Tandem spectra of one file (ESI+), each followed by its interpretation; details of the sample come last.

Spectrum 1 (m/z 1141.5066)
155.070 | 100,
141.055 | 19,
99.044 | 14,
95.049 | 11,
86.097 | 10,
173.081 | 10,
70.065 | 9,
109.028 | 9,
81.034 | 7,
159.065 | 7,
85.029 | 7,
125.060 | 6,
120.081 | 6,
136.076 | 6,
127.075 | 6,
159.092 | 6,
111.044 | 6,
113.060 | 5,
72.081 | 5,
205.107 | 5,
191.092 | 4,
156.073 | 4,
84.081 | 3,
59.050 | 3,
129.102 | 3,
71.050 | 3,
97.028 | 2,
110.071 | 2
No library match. No formula scored well. Small ions: 155.070 C8H11O3+, 141.055 C7H9O3+, 99.044 C5H7O2+, 95.049 C6H7O+, 86.097 C5H12N+. RT 320 s.

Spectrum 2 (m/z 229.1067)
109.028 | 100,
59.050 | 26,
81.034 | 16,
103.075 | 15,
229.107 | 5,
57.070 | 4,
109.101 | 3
[M+H]+ of C11H16O5, probably 5-[2-(2-methoxyethoxy)ethoxymethyl]furan-2-carbaldehyde, COCCOCCOCc1ccc(C=O)o1. RT 320 s.
Candidates for C11H16O5 [M+H]+, with the chance of each: 0.76 5-[2-(2-methoxyethoxy)ethoxymethyl]furan-2-carbaldehyde, COCCOCCOCc1ccc(C=O)o1 | 0.24 none of these

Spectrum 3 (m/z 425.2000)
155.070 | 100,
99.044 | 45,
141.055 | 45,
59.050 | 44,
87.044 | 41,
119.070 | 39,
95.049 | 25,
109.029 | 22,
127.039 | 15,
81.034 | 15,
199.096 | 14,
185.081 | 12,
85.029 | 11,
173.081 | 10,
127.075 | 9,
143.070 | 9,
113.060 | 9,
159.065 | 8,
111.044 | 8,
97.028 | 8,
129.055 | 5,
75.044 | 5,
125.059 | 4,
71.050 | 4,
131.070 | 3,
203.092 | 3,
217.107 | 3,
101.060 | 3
Peaks explained: 155.070 C8H11O3+, 141.055 C7H9O3+, 99.044 C5H7O2+. Best ion formula, uncertain: C18H33O11+. RT 320 s.

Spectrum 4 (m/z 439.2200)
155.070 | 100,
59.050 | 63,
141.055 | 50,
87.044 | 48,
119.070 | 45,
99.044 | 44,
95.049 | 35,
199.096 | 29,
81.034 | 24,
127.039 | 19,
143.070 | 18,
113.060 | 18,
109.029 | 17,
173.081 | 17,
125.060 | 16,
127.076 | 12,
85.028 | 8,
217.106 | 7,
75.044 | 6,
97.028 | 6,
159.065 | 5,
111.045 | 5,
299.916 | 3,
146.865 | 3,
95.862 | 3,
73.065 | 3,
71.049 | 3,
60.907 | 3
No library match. No formula scored well. Small ions: 155.070 C8H11O3+, 141.055 C7H9O3+, 119.070 C5H11O3+, 87.044 C4H7O2+, 59.050 C3H7O+. RT 320 s.

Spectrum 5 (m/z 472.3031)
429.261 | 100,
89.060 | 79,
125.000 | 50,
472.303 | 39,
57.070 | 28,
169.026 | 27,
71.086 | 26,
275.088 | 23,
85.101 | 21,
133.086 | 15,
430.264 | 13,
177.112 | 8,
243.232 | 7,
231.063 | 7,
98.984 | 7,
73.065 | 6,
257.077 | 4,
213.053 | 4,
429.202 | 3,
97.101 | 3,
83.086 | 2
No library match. Tentative formulas, best first: C21H47NO8P+ (score 0.16, explains 91%). Small ions: 133.086 C6H13O3+, 89.060 C4H9O2+, 85.101 C6H13+, 71.086 C5H11+, 57.070 C4H9+. RT 321 s.

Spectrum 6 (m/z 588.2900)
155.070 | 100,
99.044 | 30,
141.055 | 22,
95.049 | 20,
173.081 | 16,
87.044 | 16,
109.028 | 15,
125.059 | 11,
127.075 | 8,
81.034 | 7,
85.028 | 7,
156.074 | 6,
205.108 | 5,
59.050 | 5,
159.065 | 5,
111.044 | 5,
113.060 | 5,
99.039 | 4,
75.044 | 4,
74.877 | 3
Best ion formula, uncertain: C24H46NO15+. RT 322 s.

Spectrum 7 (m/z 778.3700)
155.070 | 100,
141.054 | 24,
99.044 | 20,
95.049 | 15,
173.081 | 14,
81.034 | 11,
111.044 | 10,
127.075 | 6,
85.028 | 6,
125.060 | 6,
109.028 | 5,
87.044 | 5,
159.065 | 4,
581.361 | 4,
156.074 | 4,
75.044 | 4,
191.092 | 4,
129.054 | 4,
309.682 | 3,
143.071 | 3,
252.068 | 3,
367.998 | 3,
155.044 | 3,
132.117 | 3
Fragments: 155.070 C8H11O3+, 141.054 C7H9O3+, 99.044 C5H7O2+. Best ion formula, uncertain: C32H60NO20+. RT 322 s.

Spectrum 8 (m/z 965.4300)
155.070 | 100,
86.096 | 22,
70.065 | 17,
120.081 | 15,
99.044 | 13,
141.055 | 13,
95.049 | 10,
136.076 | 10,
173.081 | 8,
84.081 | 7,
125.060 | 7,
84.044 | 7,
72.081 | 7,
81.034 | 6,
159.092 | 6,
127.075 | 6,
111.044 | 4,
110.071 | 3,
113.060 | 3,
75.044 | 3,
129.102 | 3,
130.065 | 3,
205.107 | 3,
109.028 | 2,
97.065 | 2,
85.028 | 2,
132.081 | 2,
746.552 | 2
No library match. No formula scored well. Small ions: 155.070 C8H11O3+, 120.081 C8H10N+, 99.044 C5H7O2+, 86.096 C5H12N+, 70.065 C4H8N+. RT 324 s.

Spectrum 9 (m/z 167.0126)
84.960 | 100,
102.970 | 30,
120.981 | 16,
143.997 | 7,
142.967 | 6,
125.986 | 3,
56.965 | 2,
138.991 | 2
Reads as inorganic or metal-containing ion. RT 324 s.

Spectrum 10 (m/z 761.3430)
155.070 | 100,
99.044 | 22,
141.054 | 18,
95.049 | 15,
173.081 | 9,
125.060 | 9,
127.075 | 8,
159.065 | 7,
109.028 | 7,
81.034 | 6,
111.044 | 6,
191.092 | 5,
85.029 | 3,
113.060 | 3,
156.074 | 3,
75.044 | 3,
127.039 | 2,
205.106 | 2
Best ion formula, uncertain: C32H57O20+. This ion alone may not settle the call. RT 326 s.

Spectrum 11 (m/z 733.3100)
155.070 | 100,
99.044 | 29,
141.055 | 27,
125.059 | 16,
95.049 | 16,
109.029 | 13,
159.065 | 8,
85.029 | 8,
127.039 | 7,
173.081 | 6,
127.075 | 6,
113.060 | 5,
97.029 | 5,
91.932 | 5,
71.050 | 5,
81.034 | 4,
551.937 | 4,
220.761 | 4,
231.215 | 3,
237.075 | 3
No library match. Tentative formulas, best first: C34H53O15S+ (score 0.62, explains 91%). Top candidate: [M+H]+ of C34H52O15S. If C34H53O15S+: assigned ions: 155.070 C8H11O3+, 141.055 C7H9O3+, 99.044 C5H7O2+. RT 326 s.

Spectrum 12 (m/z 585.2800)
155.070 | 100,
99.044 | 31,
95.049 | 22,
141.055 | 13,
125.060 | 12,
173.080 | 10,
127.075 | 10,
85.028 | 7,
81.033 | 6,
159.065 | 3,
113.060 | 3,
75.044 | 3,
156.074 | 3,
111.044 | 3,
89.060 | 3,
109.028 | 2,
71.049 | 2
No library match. Tentative formulas, best first: C31H41N2O9+ (score 0.18, explains 92%). Small ions: 155.070 C8H11O3+, 141.055 C7H9O3+, 125.060 C7H9O2+, 99.044 C5H7O2+, 95.049 C6H7O+. RT 327 s.

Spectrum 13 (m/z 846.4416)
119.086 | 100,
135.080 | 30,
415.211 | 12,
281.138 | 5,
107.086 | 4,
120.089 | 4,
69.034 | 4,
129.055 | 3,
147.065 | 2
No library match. No formula scored well. Small ions: 135.080 C9H11O+, 119.086 C9H11+. RT 329 s.

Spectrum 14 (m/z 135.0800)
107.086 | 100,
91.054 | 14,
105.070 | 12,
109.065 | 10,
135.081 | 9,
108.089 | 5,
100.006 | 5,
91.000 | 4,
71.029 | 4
Assigned ions: 109.065 C7H9O+, 107.086 C8H11+, 105.070 C8H9+, 91.054 C7H7+. Ion C9H11O+, likely [M+H]+ of C9H10O; structure open. Class: Benzene and substituted derivatives. RT 330 s.
Candidates for C9H10O [M+H]+, with the chance of each: 0.15 3,4-Dimethylbenzaldehyde, Cc1ccc(C=O)cc1C | 0.07 2,4-Dimethylbenzaldehyde, Cc1ccc(C=O)c(C)c1 | 0.04 3,5-Dimethylbenzaldehyde, Cc1cc(C)cc(C=O)c1 | 0.74 none of these

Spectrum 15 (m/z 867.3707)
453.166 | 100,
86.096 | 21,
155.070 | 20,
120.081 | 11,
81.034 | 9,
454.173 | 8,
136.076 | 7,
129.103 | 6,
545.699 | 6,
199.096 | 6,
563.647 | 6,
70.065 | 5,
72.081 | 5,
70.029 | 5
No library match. No formula scored well. Small ions: 155.070 C8H11O3+, 136.076 C8H10NO+, 120.081 C8H10N+, 86.096 C5H12N+, 81.034 C5H5O+. RT 330 s.

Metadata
Organism: Homo sapiens
MS platform: Q Exactive
Preparation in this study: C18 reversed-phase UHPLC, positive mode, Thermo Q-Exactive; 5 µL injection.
Sample: method: C18 reversed-phase, positive mode, Q Exactive; time: waking
Study: SEED - - part 1 Jan 2018
Repository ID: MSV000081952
